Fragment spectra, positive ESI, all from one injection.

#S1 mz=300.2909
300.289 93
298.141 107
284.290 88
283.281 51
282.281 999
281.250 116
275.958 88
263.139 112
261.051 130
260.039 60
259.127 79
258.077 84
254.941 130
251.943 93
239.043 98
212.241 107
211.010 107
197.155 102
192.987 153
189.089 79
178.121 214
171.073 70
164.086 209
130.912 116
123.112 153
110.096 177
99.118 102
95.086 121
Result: C18H38NO2+; most likely C18H37NO2 as [M+H]+. No structure assigned. Much of the strong signal is not assigned to this ion. RT = 231 s

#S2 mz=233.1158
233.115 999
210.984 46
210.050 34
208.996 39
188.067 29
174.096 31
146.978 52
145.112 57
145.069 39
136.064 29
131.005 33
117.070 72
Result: Ion formula C12H18NaO3+; adduct and structure open. Another ion of the same compound would help confirm this. RT = 162 s

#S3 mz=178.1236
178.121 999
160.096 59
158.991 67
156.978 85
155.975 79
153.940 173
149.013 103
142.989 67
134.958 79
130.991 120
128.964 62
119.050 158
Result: Ion formula probably C11H16NO+. A better scan would help confirm this. RT = 203 s

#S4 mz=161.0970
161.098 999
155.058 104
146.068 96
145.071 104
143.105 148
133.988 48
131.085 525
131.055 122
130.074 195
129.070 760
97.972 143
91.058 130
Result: Neutral losses: CH2O to 131.085, CH4O to 129.070. Tentative formulas, best first: C11H13O+, score 0.32. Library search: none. RT = 160 s

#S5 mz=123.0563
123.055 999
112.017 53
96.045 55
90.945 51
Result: Ion formula probably C6H7N2O+. A better scan would help confirm this. RT = 241 s

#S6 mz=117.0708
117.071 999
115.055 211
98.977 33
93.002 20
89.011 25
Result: Ion formula C9H9+; adduct and structure open. A better scan would help confirm this. RT = 161 s

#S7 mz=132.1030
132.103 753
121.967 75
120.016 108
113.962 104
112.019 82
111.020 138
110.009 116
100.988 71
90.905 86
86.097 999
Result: Ion formula probably C6H14NO2+. May be an in-source fragment. RT = 234 s.
Peak formulas, by exact mass: 132.103 C6H14NO2+ (precursor); 86.097 C5H12N+ loss of CH2O2

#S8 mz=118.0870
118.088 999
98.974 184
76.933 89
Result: Ion formula probably C5H12NO2+. A better scan would help confirm this. RT = 181 s

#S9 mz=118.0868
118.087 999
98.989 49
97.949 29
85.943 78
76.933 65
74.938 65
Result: Ion formula probably C5H12NO2+. RT = 229 s

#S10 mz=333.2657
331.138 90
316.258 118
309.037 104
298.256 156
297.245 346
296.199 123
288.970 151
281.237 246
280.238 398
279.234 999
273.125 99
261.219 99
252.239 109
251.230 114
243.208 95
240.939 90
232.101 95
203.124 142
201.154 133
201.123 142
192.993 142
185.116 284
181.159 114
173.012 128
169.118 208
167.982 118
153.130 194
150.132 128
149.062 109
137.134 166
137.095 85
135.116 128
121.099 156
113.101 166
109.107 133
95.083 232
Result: Ion formula probably C18H37O5+. A better scan would help confirm this. Much of the strong signal is not assigned to this ion. RT = 191 s

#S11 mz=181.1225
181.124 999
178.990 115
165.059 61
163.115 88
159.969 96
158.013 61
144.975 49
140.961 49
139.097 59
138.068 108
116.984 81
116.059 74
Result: C11H17O2+; most likely C11H16O2 as [M+H]+. No structure assigned. RT = 180 s

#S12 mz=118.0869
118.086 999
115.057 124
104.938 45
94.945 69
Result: Ion formula probably C5H12NO2+. RT = 170 s

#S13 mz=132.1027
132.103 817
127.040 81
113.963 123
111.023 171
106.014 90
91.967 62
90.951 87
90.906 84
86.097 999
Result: Neutral losses: CH2O2 to 86.097. Tentative formulas, best first: C6H14NO2+, score 0.23. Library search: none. RT = 234 s

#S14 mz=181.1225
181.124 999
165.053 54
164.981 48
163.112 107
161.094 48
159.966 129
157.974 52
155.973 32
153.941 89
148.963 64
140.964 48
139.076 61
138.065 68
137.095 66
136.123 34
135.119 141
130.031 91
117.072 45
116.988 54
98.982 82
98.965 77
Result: C11H17O2+; most likely C11H16O2 as [M+H]+. No structure assigned. RT = 179 s

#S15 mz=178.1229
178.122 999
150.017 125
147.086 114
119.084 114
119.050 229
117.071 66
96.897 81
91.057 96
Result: Ion formula C11H16NO+; adduct and structure open. RT = 157 s

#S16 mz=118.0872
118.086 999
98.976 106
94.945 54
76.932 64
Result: Ion formula probably C5H12NO2+. A better scan would help confirm this. RT = 217 s

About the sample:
Organism: Mus musculus
Acquired on: Bruker impact HD (Q-TOF)
Preparation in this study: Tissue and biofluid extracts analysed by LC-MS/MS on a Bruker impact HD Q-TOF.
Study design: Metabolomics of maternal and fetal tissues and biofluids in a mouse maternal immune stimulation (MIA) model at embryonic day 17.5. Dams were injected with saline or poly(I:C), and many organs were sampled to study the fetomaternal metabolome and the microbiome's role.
Time: embryonic day 17.5
Project: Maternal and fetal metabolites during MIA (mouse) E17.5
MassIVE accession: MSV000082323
